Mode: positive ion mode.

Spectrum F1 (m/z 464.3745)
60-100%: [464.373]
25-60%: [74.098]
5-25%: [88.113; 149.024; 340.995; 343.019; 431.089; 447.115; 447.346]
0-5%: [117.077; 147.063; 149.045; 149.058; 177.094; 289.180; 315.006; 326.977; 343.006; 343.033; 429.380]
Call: Tentative composition C28H50NO4+. This scan alone may not settle the call. It comes off at 11.5 min.

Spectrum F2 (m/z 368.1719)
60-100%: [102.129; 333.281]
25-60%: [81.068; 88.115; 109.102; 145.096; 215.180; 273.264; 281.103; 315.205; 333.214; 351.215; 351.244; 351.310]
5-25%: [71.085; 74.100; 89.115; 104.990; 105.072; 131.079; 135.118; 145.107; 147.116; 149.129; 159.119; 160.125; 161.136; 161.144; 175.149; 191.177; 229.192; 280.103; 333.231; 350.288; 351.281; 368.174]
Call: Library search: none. No confident formula. Low-mass fragments fit 109.102 C8H13+, 71.085 C5H11+. It comes off at 11.0 min.

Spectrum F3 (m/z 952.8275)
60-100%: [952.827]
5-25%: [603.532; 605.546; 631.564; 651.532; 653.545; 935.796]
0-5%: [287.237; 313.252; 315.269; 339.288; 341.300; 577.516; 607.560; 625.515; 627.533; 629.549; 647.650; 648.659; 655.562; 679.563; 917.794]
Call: The ion is C61H110NO6+. Class: Glycerolipids. Confidence 1.00. It comes off at 10.6 min.
Assigned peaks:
- 287.237: C20H31O+
- 313.252: C22H33O+
- 315.269: C22H35O+
- 339.288: C21H39O3+
- 577.516: C37H69O4+
- 603.532: C39H71O4+
- 605.546: C39H73O4+
- 625.515: C41H69O4+
- 627.533: C41H71O4+
- 629.549: C41H73O4+
- 631.564: C41H75O4+
- 647.650: C47H83+
- 651.532: C43H71O4+
- 655.562: C43H75O4+
- 679.563: C45H75O4+
- 917.794: C61H105O5+ (loss of H2O + NH3)
- 952.827: C61H110NO6+ precursor

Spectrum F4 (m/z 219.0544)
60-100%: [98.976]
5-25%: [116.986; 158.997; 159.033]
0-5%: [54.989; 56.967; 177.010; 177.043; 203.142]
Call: Reads as metal adduct ion. Confidence 0.60. It comes off at 11.5 min.

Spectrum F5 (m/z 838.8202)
60-100%: [565.554]
25-60%: [838.811]
5-25%: [537.522; 551.505; 579.531; 593.584; 761.503; 773.524; 778.604; 821.771; 821.802]
0-5%: [369.352; 523.460; 791.562]
Call: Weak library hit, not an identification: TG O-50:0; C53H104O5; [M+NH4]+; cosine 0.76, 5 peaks. No confident formula. It comes off at 11.3 min.

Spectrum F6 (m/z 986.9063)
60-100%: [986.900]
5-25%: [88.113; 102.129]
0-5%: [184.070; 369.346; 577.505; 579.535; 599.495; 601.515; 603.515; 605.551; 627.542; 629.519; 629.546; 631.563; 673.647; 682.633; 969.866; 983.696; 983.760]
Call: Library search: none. No confident formula. Low-mass fragments fit 102.129 C6H16N+, 88.113 C5H14N+. It comes off at 10.8 min.

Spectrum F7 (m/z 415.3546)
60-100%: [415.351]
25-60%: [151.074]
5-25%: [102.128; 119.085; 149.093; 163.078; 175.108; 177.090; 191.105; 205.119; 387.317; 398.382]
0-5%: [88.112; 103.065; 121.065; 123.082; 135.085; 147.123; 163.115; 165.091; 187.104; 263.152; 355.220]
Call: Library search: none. No confident formula. Low-mass fragments fit 119.085 C9H11+, 102.128 C6H16N+, 88.112 C5H14N+. It comes off at 11.2 min.

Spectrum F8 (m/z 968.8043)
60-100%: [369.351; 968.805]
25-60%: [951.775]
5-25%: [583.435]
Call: Tentative composition C64H106NO5+. Confidence 0.56. It comes off at 11.2 min.
Assigned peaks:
- 369.351: C27H45+
- 583.435: C37H59O5+
- 951.775: C64H103O5+ (loss of NH3)
- 968.805: C64H106NO5+ precursor

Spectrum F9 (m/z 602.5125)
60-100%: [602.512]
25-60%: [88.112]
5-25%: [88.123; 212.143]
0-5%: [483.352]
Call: Tentative composition C38H68NO4+. This scan alone may not settle the call. Confidence 0.77. It comes off at 11.4 min.
Assigned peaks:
- 88.112: C5H14N+
- 212.143: C15H18N+
- 602.512: C38H68NO4+ precursor
Candidates, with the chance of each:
- CCCCCNC(=O)CCCCCCCCCCCCCOC1CC2(C)C(O)CCC2C2CCC3CC(=O)CCC3(C)C12 as [M+H]+, p=0.10
- CCCCCCCCCCCCCCCCCCCCCCCCCCCCCc1cc(=O)c2c(O)cc(O)cc2o1 as [M+NH4]+, p=0.07
- other, p=0.83

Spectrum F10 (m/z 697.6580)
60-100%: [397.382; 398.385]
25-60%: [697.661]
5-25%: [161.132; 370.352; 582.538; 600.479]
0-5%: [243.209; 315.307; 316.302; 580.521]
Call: Reads as inorganic or metal-containing ion. This scan alone may not settle the call. Confidence 0.73. It comes off at 11.2 min.

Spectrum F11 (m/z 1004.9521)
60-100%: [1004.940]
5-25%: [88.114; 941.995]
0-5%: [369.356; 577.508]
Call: Tentative composition C64H126NO6+. This scan alone may not settle the call. It comes off at 11.3 min.

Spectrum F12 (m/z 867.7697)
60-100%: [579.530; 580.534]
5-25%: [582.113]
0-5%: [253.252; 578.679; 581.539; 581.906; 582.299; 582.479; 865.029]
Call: Tentative composition C53H103O8+. This scan alone may not settle the call. It comes off at 10.9 min.

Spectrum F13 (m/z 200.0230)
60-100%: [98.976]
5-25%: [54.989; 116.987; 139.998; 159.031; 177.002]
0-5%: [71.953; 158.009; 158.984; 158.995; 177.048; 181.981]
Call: Reads as calcium adduct ion (CaC6H10NO4+). Confidence 0.80. It comes off at 11.3 min.

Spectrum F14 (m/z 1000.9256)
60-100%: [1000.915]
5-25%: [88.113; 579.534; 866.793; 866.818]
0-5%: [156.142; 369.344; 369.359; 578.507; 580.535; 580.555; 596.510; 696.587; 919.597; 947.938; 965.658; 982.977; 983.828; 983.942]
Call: Tentative composition C64H122NO6+. This scan alone may not settle the call. Confidence 0.80. It comes off at 10.9 min.
Assigned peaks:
- 579.534: C37H71O4+
- 866.818: C54H108NO6+
- 1000.915: C64H122NO6+ precursor

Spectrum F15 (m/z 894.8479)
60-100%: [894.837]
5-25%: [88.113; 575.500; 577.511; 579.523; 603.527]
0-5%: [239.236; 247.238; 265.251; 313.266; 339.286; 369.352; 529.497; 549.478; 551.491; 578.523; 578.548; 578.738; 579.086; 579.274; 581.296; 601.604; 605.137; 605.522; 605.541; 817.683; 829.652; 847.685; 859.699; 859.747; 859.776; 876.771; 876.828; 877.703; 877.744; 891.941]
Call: The ion is C56H112NO6+. It comes off at 10.6 min.

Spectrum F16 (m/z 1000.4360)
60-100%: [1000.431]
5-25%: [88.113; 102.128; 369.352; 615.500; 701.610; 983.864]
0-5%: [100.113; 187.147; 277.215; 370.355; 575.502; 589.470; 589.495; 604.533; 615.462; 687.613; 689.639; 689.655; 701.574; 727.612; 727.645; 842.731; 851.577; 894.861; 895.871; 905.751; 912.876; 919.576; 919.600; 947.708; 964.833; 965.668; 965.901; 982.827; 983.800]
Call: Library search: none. No confident formula. Low-mass fragments fit 102.128 C6H16N+, 100.113 C6H14N+, 88.113 C5H14N+. It comes off at 10.5 min.

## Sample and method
Sample origin: Rattus norvegicus
Study design: Plasma metabolomics of high and low capacity running rats fed ad libitum or calorie restricted (40%) for one year. Animals were sampled fed or fasted. The aim is to link caloric restriction effects to intrinsic oxidative capacity.
Sample: time: 52 weeks of diet; material: plasma; method: reversed phase LC-QTOF; genotype: low capacity runner; treatment: caloric restriction 40%; feeding state: Fed
Study: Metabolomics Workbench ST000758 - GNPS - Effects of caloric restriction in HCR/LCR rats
